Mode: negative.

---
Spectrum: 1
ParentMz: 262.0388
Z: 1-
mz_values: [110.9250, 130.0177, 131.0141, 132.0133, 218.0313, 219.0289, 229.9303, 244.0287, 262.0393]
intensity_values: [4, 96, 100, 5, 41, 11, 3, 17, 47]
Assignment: Reads as metal adduct ion. Retention 945 s. CE 40.

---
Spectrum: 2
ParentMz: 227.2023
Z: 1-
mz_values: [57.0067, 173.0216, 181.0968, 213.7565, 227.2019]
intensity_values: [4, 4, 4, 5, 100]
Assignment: Ion formula C14H27O2-; adduct and structure open. Retention 941 s. CE 40.

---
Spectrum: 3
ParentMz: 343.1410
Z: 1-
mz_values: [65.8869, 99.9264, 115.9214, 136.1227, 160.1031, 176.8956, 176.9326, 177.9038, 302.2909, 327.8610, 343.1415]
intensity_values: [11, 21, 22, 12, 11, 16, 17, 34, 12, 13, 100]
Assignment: Reads as metal adduct ion. A better scan would help confirm this. Retention 942 s. CE 40.

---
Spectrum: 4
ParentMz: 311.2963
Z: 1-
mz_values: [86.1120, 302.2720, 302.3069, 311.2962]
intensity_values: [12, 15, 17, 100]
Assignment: Ion formula C20H39O2-; adduct and structure open. The spectrum may be mixed. Retention 947 s. CE 40.

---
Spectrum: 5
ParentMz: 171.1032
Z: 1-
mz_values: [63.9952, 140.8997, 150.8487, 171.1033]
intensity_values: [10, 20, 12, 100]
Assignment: Tentative composition C9H15O3-. The spectrum may be mixed. Retention 942 s. CE 40.

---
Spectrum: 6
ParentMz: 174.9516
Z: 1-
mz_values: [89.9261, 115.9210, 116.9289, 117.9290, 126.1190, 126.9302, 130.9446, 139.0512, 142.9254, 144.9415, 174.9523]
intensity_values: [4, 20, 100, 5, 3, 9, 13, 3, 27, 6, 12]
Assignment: Reads as inorganic or metal-containing ion. Retention 949 s. CE 40.

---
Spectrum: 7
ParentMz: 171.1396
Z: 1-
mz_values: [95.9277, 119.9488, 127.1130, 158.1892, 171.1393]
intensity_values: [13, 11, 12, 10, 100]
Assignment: Tentative composition C10H19O2-. The spectrum may be mixed. Retention 952 s. CE 40.

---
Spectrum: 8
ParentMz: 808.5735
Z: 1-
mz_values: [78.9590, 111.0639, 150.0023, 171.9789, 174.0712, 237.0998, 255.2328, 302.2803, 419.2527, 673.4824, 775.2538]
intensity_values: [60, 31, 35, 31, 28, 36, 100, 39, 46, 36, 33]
assignment: ["O3P-", null, null, null, null, null, "C16H31O2-", null, null, "C37H70O8P-", null]
Assignment: Tentative composition C42H83NO11P-. Retention 947 s. CE 40.

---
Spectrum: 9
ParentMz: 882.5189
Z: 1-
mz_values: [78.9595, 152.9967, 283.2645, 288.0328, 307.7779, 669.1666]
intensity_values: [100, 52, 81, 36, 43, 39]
assignment: ["O3P-", "C3H6O5P-", "C18H35O2-", null, null, null]
Assignment: Tentative composition C46H77NO13P-. A better scan would help confirm this. Retention 945 s. CE 40.

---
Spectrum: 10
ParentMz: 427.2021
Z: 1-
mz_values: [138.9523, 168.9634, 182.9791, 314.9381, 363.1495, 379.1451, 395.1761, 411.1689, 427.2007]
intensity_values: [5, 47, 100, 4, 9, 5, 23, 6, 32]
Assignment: Losses from the precursor: CH4O to 395.1761. Formula candidates: C18H35O9S- 0.56. If right, neutral C18H36O9S, [M-H]-. If C18H35O9S-: main product ions: 395.1761 C17H31O8S-, 379.1451 C16H27O8S-, 363.1495 C16H27O7S-, 182.9791 C3H3O9-, 168.9634 C2HO9-. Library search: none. Retention 950 s. CE 40.

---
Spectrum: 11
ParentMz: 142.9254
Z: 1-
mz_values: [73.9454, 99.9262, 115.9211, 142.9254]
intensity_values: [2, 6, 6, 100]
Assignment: Tentative composition C3BrN2-. A better scan would help confirm this. Retention 949 s. CE 40.

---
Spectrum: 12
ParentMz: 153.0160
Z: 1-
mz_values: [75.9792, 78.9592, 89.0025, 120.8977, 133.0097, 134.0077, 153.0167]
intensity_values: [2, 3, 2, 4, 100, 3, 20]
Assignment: Losses from the precursor: HF to 133.0097. Formula candidates: C8H3F2O- 0.99. If right, neutral C8H4F2O, [M-H]-. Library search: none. Retention 948 s. CE 40.

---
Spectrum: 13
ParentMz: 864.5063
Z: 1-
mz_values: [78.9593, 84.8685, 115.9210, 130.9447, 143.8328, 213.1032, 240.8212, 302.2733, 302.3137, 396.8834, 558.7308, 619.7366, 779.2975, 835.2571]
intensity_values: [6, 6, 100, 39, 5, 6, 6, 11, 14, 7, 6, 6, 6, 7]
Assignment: Tentative composition C46H75NO12P-. This ion alone may not settle the call. Some main peaks are unassigned, so the spectrum may be mixed. Retention 951 s. CE 40.

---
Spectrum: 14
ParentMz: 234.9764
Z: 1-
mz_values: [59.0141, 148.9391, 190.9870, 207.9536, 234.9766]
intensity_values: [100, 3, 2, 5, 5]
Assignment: Formula candidates: C6H4ClN2O6- 0.11. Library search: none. Retention 942 s. CE 40.

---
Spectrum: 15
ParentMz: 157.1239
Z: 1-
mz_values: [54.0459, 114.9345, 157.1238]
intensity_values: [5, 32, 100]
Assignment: Ion formula C9H17O2-; adduct and structure open. A better scan would help confirm this. Retention 950 s. CE 40.

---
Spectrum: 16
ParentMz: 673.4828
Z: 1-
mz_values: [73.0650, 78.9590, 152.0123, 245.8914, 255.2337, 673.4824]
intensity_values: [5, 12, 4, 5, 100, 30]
assignment: [null, "O3P-", null, null, "C16H31O2-", "C37H70O8P- precursor"]
Assignment: A weak lead: PA 34:1, C37H71O8P, [M-H]-. Retention 952 s. CE 40.

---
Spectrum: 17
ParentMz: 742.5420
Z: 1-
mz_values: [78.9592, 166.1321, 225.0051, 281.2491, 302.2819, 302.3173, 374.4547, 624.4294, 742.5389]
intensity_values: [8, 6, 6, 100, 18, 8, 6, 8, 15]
assignment: ["O3P-", null, null, "C18H33O2-", null, null, null, null, "C41H77NO8P- precursor"]
Assignment: Likely formula C41H78NO8P ([M-H]-, ion C41H77NO8P-). Retention 947 s. CE 40.

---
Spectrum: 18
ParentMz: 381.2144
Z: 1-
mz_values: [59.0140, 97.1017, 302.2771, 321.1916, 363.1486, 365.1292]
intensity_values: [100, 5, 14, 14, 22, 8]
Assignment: Formula candidates: C17H33O9- 0.50. If C17H33O9-: fragments: 321.1916 C15H29O7-, 97.1017 C7H13-, 59.0140 C2H3O2-. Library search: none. Retention 946 s. CE 40.

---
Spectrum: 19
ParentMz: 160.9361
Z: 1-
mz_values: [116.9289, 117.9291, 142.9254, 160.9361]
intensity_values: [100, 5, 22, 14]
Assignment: Reads as inorganic or metal-containing ion. Retention 948 s. CE 40.

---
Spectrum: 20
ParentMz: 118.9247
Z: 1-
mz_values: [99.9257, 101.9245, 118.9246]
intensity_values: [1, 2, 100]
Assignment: Reads as inorganic or metal-containing ion. A better scan would help confirm this. Retention 949 s. CE 40.

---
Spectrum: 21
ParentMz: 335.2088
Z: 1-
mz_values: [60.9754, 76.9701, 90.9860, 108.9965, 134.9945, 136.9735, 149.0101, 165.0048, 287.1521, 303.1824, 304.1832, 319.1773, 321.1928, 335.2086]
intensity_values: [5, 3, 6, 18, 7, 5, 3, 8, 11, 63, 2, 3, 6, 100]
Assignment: Losses from the precursor: CH4O to 303.1824. Formula candidates: C16H31O7- 0.83. If right, neutral C16H32O7, [M-H]-. If C16H31O7-: assigned ions: 321.1928 C15H29O7-, 319.1773 C15H27O7-, 303.1824 C15H27O6-, 165.0048 C4H5O7-, 149.0101 C4H5O6-, 136.9735 C2HO7-, 134.9945 C3H3O6-. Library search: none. Retention 951 s. CE 40.

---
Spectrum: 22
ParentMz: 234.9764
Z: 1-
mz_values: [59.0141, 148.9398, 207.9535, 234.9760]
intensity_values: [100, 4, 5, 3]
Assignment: Formula candidates: C6H4ClN2O6- 0.11. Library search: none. Retention 952 s. CE 40.

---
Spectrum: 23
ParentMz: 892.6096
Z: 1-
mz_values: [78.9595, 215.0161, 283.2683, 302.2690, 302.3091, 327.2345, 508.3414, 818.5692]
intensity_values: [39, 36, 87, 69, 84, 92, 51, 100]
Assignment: Ion formula C50H87NO10P-; adduct and structure open. Retention 951 s. CE 40.

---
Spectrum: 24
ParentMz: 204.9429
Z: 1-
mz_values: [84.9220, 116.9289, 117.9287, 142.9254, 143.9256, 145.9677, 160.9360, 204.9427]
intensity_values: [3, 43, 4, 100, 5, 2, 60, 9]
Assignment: Reads as inorganic or metal-containing ion. Retention 946 s. CE 40.

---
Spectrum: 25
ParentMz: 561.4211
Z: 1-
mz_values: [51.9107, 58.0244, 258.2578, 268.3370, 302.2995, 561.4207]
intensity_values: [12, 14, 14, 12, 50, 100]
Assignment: Formula candidates: C31H61O6S- 0.43. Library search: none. Retention 941 s. CE 40.

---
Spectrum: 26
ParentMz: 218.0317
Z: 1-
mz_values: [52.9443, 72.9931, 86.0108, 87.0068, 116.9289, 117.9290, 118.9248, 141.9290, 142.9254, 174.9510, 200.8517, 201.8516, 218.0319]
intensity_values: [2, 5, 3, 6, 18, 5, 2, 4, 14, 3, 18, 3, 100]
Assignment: Reads as inorganic or metal-containing ion. Retention 945 s. CE 40.

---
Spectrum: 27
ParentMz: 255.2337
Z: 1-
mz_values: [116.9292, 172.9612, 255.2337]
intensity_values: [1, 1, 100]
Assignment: Tentative composition C16H31O2-. A better scan would help confirm this. Retention 950 s. CE 40.

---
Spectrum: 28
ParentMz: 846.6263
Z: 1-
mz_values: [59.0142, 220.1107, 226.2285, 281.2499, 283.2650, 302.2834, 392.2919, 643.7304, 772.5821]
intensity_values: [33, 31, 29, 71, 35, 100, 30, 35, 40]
assignment: ["C2H3O2-", "C9H19NO3P-", null, "C18H33O2-", "C18H35O2-", null, null, null, null]
Assignment: Ion formula C46H89NO10P-; adduct and structure open. Retention 944 s. CE 40.

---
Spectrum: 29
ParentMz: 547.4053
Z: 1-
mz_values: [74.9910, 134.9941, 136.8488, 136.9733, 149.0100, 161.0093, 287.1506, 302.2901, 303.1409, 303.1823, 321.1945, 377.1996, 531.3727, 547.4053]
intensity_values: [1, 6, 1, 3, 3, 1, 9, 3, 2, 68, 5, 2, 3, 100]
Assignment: Formula candidates: C30H59O6S- 0.48. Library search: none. Retention 942 s. CE 40.

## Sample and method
Organism or sample type: Mus musculus
Mass spectrometer: Thermo Q Exactive HF hybrid Orbitrap
Sample: material: anterior cingulate cortex; strain: C57 (wild-type control for Shank3b); genotype: wild type; sample source: Anterior Cingulate Cortex; chromatography: Reversed phase; Thermo Hypersil GOLD aQ (100 x 2.1mm,1.9um)
Dataset: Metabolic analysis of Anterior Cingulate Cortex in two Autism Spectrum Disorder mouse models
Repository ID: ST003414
